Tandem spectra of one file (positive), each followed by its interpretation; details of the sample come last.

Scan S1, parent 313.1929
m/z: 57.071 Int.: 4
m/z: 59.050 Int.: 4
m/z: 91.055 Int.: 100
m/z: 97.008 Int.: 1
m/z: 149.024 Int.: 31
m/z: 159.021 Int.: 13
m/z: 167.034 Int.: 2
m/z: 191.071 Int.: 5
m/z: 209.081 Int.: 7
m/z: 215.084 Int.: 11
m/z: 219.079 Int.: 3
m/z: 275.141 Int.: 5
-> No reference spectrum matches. Tentative formulas, best first: C17H30O3P+ (60% of fragment height). Fragments with one fitting formula: 91.055 C7H7+. The spectrum may be mixed. Retention time: 17.3 min. Energy setting: 27.5.

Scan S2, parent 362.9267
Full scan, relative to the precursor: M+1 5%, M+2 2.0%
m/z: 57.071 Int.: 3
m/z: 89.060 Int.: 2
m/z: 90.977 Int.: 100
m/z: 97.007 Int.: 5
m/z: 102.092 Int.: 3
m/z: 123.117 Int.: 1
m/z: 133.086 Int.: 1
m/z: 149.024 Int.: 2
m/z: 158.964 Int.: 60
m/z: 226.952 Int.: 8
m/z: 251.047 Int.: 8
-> Reads as salt cluster ion (C5H5O10Na6+). Estimated probability 0.94. Retention time: 17.4 min. Energy setting: 27.5.

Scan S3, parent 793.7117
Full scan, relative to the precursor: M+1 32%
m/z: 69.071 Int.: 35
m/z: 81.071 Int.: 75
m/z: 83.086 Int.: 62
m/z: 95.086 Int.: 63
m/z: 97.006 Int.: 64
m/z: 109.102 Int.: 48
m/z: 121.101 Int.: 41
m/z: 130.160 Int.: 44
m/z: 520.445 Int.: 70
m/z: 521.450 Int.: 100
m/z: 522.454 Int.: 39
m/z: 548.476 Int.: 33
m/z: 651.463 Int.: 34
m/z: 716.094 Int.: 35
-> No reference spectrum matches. No formula scored well. Fragments with one fitting formula: 130.160 C8H20N+, 121.101 C9H13+, 109.102 C8H13+, 95.086 C7H11+, 83.086 C6H11+, 81.071 C6H9+, 69.071 C5H9+. Retention time: 17.4 min. Energy setting: 27.5.

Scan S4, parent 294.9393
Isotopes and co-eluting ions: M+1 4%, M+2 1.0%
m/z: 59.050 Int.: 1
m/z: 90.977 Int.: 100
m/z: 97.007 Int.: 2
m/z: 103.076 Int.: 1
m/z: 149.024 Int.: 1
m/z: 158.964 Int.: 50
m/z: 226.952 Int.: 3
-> Likely inorganic or metal-containing ion. Estimated probability 0.80. Retention time: 17.4 min. Energy setting: 27.5.

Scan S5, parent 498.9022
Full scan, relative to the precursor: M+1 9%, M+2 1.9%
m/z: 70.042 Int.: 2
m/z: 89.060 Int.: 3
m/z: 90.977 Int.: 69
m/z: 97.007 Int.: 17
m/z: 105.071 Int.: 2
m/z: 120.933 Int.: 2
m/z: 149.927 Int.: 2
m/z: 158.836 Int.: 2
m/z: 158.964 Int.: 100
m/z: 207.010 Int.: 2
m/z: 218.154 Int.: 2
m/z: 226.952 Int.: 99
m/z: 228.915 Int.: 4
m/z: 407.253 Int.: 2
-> Reads as salt cluster ion (C7H3O10F6Na6+). Estimated probability 0.96. Retention time: 17.4 min. Energy setting: 27.5.

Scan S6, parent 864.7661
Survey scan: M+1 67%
m/z: 66.056 Int.: 35
m/z: 69.071 Int.: 25 C5H9+
m/z: 71.086 Int.: 30 C5H11+
m/z: 81.071 Int.: 45 C6H9+
m/z: 83.086 Int.: 41 C6H11+
m/z: 95.086 Int.: 57 C7H11+
m/z: 97.102 Int.: 33 C7H13+
m/z: 109.102 Int.: 37 C8H13+
m/z: 123.117 Int.: 31 C9H15+
m/z: 549.489 Int.: 71 C35H65O4+
m/z: 551.505 Int.: 42 C35H67O4+
m/z: 577.521 Int.: 25 C37H69O4+
m/z: 591.500 Int.: 100 C37H67O5+
m/z: 593.515 Int.: 24 C37H69O5+
-> Tentative composition C53H102NO7+. Retention time: 17.4 min. Energy setting: 27.5.

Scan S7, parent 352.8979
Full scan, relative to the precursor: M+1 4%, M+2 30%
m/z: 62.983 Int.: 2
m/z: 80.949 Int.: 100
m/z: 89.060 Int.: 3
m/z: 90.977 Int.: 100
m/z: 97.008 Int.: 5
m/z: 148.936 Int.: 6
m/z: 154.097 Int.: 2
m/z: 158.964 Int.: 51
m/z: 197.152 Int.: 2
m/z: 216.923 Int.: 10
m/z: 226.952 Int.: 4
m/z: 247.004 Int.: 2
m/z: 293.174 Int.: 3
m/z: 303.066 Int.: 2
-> Likely inorganic or metal-containing ion. Estimated probability 0.80. Retention time: 17.4 min. Energy setting: 27.5.

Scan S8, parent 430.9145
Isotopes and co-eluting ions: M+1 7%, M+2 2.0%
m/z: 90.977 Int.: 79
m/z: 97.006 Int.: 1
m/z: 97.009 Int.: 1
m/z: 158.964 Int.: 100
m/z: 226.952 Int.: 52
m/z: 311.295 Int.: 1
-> Reads as salt cluster ion (C6H6O12Na7+). Estimated probability 0.84. Retention time: 17.4 min. Energy setting: 27.5.

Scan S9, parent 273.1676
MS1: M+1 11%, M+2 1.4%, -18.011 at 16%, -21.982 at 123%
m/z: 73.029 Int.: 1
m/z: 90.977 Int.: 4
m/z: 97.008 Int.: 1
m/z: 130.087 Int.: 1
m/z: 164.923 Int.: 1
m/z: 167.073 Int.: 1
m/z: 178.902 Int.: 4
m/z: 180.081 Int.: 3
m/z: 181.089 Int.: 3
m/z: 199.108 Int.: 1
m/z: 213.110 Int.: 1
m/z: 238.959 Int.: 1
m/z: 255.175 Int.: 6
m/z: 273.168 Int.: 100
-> Composition C12H26NaO5+; not identified further. Another ion of the same compound would help confirm this. Retention time: 17.4 min. Energy setting: 27.5.

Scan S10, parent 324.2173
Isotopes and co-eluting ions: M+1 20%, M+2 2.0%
m/z: 57.071 Int.: 23 C4H9+
m/z: 59.050 Int.: 38 C3H7O+
m/z: 87.045 Int.: 19 C4H7O2+
m/z: 89.060 Int.: 78
m/z: 97.005 Int.: 52
m/z: 97.009 Int.: 56
m/z: 101.060 Int.: 49 C5H9O2+
m/z: 101.097 Int.: 50 C6H13O+
m/z: 115.076 Int.: 18 C6H11O2+
m/z: 117.092 Int.: 19 C6H13O2+
m/z: 145.123 Int.: 38 C8H17O2+
m/z: 149.024 Int.: 100 C8H5O3+
m/z: 149.118 Int.: 22 C7H17O3+
m/z: 195.123 Int.: 19
-> Tentative composition C18H30NO4+. Estimated probability 0.84. Retention time: 17.4 min. Energy setting: 27.5.

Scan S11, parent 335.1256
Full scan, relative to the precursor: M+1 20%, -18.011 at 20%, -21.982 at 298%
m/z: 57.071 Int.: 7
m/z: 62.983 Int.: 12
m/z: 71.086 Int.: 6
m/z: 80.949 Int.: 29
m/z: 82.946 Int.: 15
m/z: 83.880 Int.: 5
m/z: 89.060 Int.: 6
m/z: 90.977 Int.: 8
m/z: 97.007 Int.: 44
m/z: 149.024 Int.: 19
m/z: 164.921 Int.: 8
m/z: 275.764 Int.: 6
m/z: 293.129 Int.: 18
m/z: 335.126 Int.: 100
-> Composition C19H20NaO4+; not identified further. Another ion of the same compound would help confirm this. Retention time: 17.4 min. Energy setting: 27.5.

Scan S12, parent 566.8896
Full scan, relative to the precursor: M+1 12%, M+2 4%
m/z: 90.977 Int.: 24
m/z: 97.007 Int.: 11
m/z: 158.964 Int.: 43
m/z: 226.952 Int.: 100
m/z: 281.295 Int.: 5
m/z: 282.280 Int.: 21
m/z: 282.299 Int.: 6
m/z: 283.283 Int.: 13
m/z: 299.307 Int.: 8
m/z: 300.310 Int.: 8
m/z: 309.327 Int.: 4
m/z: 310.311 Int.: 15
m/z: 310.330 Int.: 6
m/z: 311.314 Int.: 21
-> Reads as salt cluster ion (C8O8F12Na5+). Estimated probability 0.82. Retention time: 17.4 min. Energy setting: 27.5.

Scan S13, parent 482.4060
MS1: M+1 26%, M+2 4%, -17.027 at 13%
m/z: 87.081 Int.: 4 C5H11O+
m/z: 89.060 Int.: 100
m/z: 90.977 Int.: 4
m/z: 97.006 Int.: 21
m/z: 97.009 Int.: 9
m/z: 107.071 Int.: 7 C4H11O3+
m/z: 133.086 Int.: 90
m/z: 149.118 Int.: 12 C7H17O3+
m/z: 158.964 Int.: 4
m/z: 177.113 Int.: 21
m/z: 218.920 Int.: 6
m/z: 228.757 Int.: 5
m/z: 239.150 Int.: 5 C10H23O6+
m/z: 283.176 Int.: 33 C12H27O7+
-> Ion C25H56NO7+, likely [M+NH4]+ of C25H52O7; structure open. Likely class: Organooxygen compounds. Estimated probability 0.89. Retention time: 17.4 min. Energy setting: 27.5.
Possible structures for C25H52O7 [M+NH4]+ (probability): CCCCCCCCCCCCCOCCOCCOCCOCCOCCOCCO (0.27); CCCCCCCCCCCC(C)OCCOCCOCCOCCOCCOCCO (in silico) (0.08); other (0.65)

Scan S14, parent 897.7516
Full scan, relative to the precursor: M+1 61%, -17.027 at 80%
m/z: 81.071 Int.: 8 C6H9+
m/z: 83.086 Int.: 5 C6H11+
m/z: 95.086 Int.: 8 C7H11+
m/z: 321.241 Int.: 18 C18H34NaO3+
m/z: 349.272 Int.: 12 C20H38NaO3+
m/z: 351.230 Int.: 8
m/z: 547.473 Int.: 14
m/z: 569.456 Int.: 16 C35H62NaO4+
m/z: 615.496 Int.: 12 C37H68NaO5+
m/z: 621.487 Int.: 11
m/z: 641.512 Int.: 28 C39H70NaO5+
m/z: 643.470 Int.: 24
m/z: 643.526 Int.: 6
m/z: 897.750 Int.: 100 C55H102NaO7+ precursor
-> Tentative composition C55H102NaO7+. Retention time: 17.4 min. Energy setting: 27.5.

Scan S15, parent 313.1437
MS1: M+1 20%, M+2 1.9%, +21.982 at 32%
m/z: 57.071 Int.: 4 C4H9+
m/z: 59.050 Int.: 3
m/z: 91.055 Int.: 100 C7H7+
m/z: 97.007 Int.: 1
m/z: 149.024 Int.: 31 C8H5O3+
m/z: 159.021 Int.: 15
m/z: 167.034 Int.: 2
m/z: 191.071 Int.: 5 C11H11O3+
m/z: 209.081 Int.: 6 C11H13O4+
m/z: 215.084 Int.: 13
m/z: 219.079 Int.: 3
m/z: 275.141 Int.: 5
-> Likely Benzyl butyl phthalate, CCCCOC(=O)c1ccccc1C(=O)OCc1ccccc1 or a close isomer (C19H20O4, [M+H]+). Estimated probability 0.83. Retention time: 17.5 min. Energy setting: 27.5.
Possible structures for C19H20O4 [M+H]+ (probability): Benzyl butyl phthalate, CCCCOC(=O)c1ccccc1C(=O)OCc1ccccc1 (0.83); other (0.17)

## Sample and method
Sample origin: Homo sapiens
Instrument: Thermo Q Exactive Orbitrap
Study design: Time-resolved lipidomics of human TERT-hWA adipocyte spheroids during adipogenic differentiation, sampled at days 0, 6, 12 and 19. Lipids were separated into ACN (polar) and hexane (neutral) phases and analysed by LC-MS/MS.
Run details: extract: hexane phase; method: hexane phase; reversed phase C18; positive mode; time: day 19; material: Adipocyte spheroids; treatment: adipogenic differentiation cocktail; strain: TERT-hWA
Title: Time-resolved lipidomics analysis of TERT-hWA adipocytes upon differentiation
